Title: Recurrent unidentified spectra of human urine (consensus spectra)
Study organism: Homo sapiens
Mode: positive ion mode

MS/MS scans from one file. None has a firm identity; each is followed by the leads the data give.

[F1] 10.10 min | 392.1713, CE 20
392.171 100 C20H26NO7+ (precursor)
322.023 1
216.139 96 C14H18NO+
216.103 2
216.064 3
149.024 2
Call: The ion is C20H26NO7+. This scan alone may not settle the call. (p = 0.93)

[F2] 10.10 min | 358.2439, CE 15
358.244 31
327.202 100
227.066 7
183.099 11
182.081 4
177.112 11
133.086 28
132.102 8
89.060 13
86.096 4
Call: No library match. No formula scored well. Losses from the precursor: CH5N to 327.202. Fragments with one fitting formula: 133.086 C6H13O3+, 132.102 C6H14NO2+, 89.060 C4H9O2+. Commonly read as 133.086 (polyethylene glycol unit), though other structures fit.

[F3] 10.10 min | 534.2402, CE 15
534.240 18 C20H40NO15+ (precursor)
341.181 100 C14H29O9+
323.171 3
295.176 2
235.118 2
133.086 2
103.039 2
Call: The ion is C20H40NO15+. Likely class: Organooxygen compounds. This scan alone may not settle the call. (p = 0.96)

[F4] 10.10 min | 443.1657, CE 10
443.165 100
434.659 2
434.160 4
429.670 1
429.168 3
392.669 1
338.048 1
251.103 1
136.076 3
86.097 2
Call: Best ion formula, uncertain: C19H27N2O10+. Another ion of the same compound would help confirm this.

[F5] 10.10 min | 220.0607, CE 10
220.061 100 C11H10NO4+ (precursor)
209.057 1
192.066 2 C10H10NO3+ (loss of CO)
Call: Tentatively 4-hydroxy-8-methoxyquinoline-2-carboxylic acid, COc1cccc2c(O)cc(C(=O)O)nc12 (C11H9NO4, [M+H]+). Likely class: Quinolines and derivatives. This scan alone may not settle the call. (p = 0.51).
Candidates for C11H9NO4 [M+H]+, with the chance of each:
4-hydroxy-8-methoxyquinoline-2-carboxylic acid, COc1cccc2c(O)cc(C(=O)O)nc12 0.51
not listed 0.49

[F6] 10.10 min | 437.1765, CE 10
437.177 10 C17H29N2O11+ (precursor)
359.134 25 C16H23O9+ (loss of CH6N2O2)
341.123 43 C16H21O8+ (loss of CH8N2O3)
323.112 11 C16H19O7+
183.101 35 C10H15O3+
165.091 100 C10H13O2+
137.096 20 C9H13O+
109.101 12 C8H13+
61.039 37
59.049 52 C3H7O+
Call: Best ion formula, uncertain: C17H29N2O11+. (p = 0.51)

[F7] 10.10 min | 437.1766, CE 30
279.051 13
183.101 12 C10H15O3+
165.091 53 C10H13O2+
141.018 34 C6H5O4+
137.096 32 C9H13O+
109.101 38 C8H13+
107.049 11 C7H7O+
79.054 12 C6H7+
61.039 100
59.049 71 C3H7O+
Call: Best ion formula, uncertain: C17H29N2O11+. (p = 0.51)

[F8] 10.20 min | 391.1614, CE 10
391.161 100 C18H23N4O6+ (precursor)
373.150 13
302.114 12 C15H16N3O4+ (loss of C3H7NO2)
245.092 3 C13H13N2O3+
215.111 3
205.097 62 C11H13N2O2+
188.071 6 C11H10NO2+
187.071 3 C7H11N2O4+
149.023 7 C8H5O3+
147.076 3 C5H11N2O3+
Call: Tentatively CC(NC(=O)C(N)CC(=O)O)C(=O)NC(Cc1c[nH]c2ccccc12)C(=O)O or a related isomer (C18H22N4O6, [M+H]+). (p = 0.52).
Candidates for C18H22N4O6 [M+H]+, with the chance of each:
CC(NC(=O)C(N)CC(=O)O)C(=O)NC(Cc1c[nH]c2ccccc12)C(=O)O 0.37
CC(N)C(=O)NC(CC(=O)O)C(=O)NC(Cc1c[nH]c2ccccc12)C(=O)O 0.04
not listed 0.59

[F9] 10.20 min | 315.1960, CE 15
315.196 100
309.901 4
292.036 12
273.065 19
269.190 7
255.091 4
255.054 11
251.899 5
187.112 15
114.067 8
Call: Best ion formula, uncertain: C20H27O3+.

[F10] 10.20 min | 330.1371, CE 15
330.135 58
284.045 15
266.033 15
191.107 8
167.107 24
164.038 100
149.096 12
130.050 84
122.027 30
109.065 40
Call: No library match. Tentative formulas, best first: C15H24NO5S+ 0.89. Top candidate: [M+H]+ of C15H23NO5S. If C15H24NO5S+: fragments: 191.107 C12H15O2+, 167.107 C10H15O2+, 164.038 C5H10NO3S+, 149.096 C10H13O+, 130.050 C5H8NO3+, 122.027 C3H8NO2S+, 109.065 C7H9O+.

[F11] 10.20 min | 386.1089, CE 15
386.108 73 C16H20NO10+ (precursor)
345.060 4
317.066 7
210.113 12 C11H16NO3+
210.077 100 C10H12NO4+
193.874 4
192.066 13 C10H10NO3+
141.018 4
114.066 4
110.060 12 C6H8NO+
Call: Ion C16H20NO10+, likely [M+H]+ of C16H19NO10; structure open. Likely class: Organooxygen compounds. This scan alone may not settle the call. (p = 0.92)

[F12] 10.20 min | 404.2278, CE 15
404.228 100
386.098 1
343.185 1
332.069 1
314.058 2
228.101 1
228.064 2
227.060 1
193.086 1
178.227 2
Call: The ion is C19H34NO8+. This scan alone may not settle the call.

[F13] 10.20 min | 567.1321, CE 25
391.101 100 C17H20NaO9+
215.053 2
199.914 2
196.943 2
178.230 5
177.055 2
163.206 2
146.909 2
109.885 2
94.105 2
Call: Best ion formula, uncertain: C23H28NaO15+. (p = 0.59)

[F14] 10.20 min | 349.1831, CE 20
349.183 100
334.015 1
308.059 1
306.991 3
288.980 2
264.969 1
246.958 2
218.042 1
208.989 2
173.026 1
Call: The ion is C14H30NaO8+. Another ion of the same compound would help confirm this.

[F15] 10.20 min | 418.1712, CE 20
314.060 6
242.140 4 C12H20NO4+
242.080 8
242.048 10
241.045 8
207.102 30 C12H15O3+
207.065 4 C11H11O4+
181.086 6 C10H13O3+
151.076 100 C9H11O2+
114.066 4
Call: Best ion formula, uncertain: C18H28NO10+. (p = 0.64)

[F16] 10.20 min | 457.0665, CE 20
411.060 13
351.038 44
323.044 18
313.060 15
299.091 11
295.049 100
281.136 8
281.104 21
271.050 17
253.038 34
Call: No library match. Tentative formulas, best first: C16H17N4O10S+ 0.57. Top candidate: [M+H]+ of C16H16N4O10S. If C16H17N4O10S+: fragment formulas: 411.060 C15H15N4O8S+, 351.038 C12H15O10S+, 281.104 C15H13N4O2+, 271.050 C9H11N4O4S+. Losses from the precursor: CH2O2 to 411.060.

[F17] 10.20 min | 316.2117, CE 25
316.212 100 C16H30NO5+ (precursor)
275.070 16
275.033 11
271.096 14
257.138 11 C13H21O5+ (loss of C3H9N)
232.928 27
214.918 23
113.096 58 C7H13O+
95.085 39 C7H11+
85.028 21 C4H5O2+
Call: Best ion formula, uncertain: C16H30NO5+. This scan alone may not settle the call. (p = 0.71)

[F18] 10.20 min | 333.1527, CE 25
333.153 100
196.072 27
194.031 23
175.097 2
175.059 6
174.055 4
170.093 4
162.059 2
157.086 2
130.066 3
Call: The ion is C13H26NaO8+. Another ion of the same compound would help confirm this.

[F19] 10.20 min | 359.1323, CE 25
336.895 3
299.082 3
282.031 4
279.054 3
270.080 7
229.946 3
199.021 9 C6H8NaO6+
183.100 100 C8H16NaO3+
133.086 4
89.060 4
Call: Ion C14H24NaO9+, likely [M+Na]+ of C14H24O9; structure open. This scan alone may not settle the call. (p = 0.92)

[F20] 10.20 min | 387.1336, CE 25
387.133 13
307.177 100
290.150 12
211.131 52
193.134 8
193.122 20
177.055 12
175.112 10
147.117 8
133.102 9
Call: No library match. No formula scored well. Losses from the precursor: SO3 to 307.177. Fragments with one fitting formula: 147.117 C11H15+, 133.102 C10H13+.

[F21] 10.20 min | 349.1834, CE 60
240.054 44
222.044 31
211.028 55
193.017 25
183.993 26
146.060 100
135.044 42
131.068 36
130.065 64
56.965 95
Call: The ion is C14H30NaO8+. Another ion of the same compound would help confirm this. Some main peaks are unassigned, so the spectrum may be mixed.

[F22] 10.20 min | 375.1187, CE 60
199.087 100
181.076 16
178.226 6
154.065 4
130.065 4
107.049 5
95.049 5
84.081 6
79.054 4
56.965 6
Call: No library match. Tentative formulas, best first: C18H19N2O7+ 0.34. Losses from the precursor: C6H8O6 to 199.087. Fragments with one fitting formula: 84.081 C5H10N+.

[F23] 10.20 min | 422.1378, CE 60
255.113 67 C15H15N2O2+
241.097 28 C14H13N2O2+
240.089 32 C14H12N2O2+•
227.118 100 C14H15N2O+
227.081 39 C13H11N2O2+
226.074 54 C13H10N2O2+•
213.102 26 C13H13N2O+
212.094 23 C13H12N2O+•
210.091 24
199.123 24 C13H15N2+
Call: Ion C19H24N3O6S+, likely [M+H]+ of C19H23N3O6S; structure open. (p = 0.83)

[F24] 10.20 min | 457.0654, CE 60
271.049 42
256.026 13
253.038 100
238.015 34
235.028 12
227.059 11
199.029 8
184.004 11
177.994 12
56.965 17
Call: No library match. No formula scored well.

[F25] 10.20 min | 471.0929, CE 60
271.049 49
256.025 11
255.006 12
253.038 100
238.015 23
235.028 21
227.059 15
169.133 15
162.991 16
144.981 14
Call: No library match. No formula scored well. Fragments with one fitting formula: 169.133 C9H17N2O+.

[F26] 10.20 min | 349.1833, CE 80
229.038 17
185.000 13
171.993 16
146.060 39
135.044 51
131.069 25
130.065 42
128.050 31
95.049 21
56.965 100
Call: The ion is C14H30NaO8+. Another ion of the same compound would help confirm this. Some main peaks are unassigned, so the spectrum may be mixed.

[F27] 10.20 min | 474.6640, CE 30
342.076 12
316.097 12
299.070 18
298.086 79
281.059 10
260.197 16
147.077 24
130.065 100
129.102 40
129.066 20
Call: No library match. No formula scored well. Fragments with one fitting formula: 147.077 C5H11N2O3+, 130.065 C9H8N+, 129.102 C6H13N2O+, 129.066 C5H9N2O2+. Commonly read as 130.065 (indole methylene), though other structures fit.

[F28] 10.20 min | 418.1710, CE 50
273.032 12
247.016 11
242.118 7 C15H16NO2+
242.082 7
151.076 100 C9H11O2+
147.044 6 C9H7O2+
130.065 17 C9H8N+
119.049 7 C8H7O+
114.066 13
85.029 6 C4H5O2+
Call: Best ion formula, uncertain: C18H28NO10+. (p = 0.64)

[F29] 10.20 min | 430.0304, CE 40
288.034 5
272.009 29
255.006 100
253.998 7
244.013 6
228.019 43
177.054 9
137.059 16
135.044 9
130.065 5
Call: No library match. No formula scored well. Fragments with one fitting formula: 130.065 C9H8N+.

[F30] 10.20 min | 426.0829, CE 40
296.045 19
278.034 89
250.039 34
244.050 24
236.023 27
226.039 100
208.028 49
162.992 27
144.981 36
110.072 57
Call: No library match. No formula scored well. Fragments with one fitting formula: 110.072 C5H8N3+. Commonly read as 110.072 (histidine immonium), though other structures fit.
